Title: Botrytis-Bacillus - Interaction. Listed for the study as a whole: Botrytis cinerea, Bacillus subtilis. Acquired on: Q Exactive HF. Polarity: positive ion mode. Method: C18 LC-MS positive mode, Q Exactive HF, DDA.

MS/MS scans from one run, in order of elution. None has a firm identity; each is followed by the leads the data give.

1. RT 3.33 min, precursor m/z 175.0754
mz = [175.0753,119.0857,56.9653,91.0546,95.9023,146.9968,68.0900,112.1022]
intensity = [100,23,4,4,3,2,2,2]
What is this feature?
Likely formula C11H10O2 ([M+H]+, ion C11H11O2+).
Structure candidates for C11H10O2 [M+H]+, most likely first: 5,8-dimethylchromen-2-one, Cc1ccc(C)c2oc(=O)ccc12 (0.11) | 4,7-dimethyl-3H-indene-1,2-dione, Cc1ccc(C)c2c1CC(=O)C2=O (0.10) | 3-methyl-7H-cyclohepta[b]furan-5-carbaldehyde, Cc1coc2c1=CC(C=O)=CCC=2 (0.06) | 2,7-dimethyl-1-benzofuran-4-carbaldehyde, Cc1cc2c(C=O)ccc(C)c2o1 (0.05) | 3-methyl-4-phenylcyclobutane-1,2-dione, CC1C(=O)C(=O)C1c1ccccc1 (0.03) | other (0.65)
Annotated peaks: 175.0753 C11H11O2+ (precursor) | 119.0857 C9H11+ (C2O2 lost) | 91.0546 C7H7+ (C4H4O2 lost)

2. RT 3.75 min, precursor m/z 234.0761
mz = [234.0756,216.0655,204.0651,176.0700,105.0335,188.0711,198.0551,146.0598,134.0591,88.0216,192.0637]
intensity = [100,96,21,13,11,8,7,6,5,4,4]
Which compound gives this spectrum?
Likely formula C12H11NO4 ([M+H]+, ion C12H12NO4+).
Annotated peaks: 234.0756 C12H12NO4+ (precursor) | 216.0655 C12H10NO3+ (H2O lost) | 204.0651 C11H10NO3+ (CH2O lost) | 198.0551 C12H8NO2+ (2 H2O lost) | 188.0711 C11H10NO2+ (CH2O2 lost) | 176.0700 C10H10NO2+ (C2H2O2 lost) | 146.0598 C9H8NO+ (C3H4O3 lost) | 105.0335 C7H5O+

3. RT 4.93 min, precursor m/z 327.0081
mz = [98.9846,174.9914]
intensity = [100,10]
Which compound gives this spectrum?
Composition C9H19Cl3O4P+; not identified further.

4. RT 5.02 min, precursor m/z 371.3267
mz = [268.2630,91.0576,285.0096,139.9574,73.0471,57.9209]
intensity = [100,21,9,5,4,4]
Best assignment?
Composition C21H43N2O3+; not identified further. A better scan would help confirm this.
Annotated peaks: 268.2630 C17H34NO+
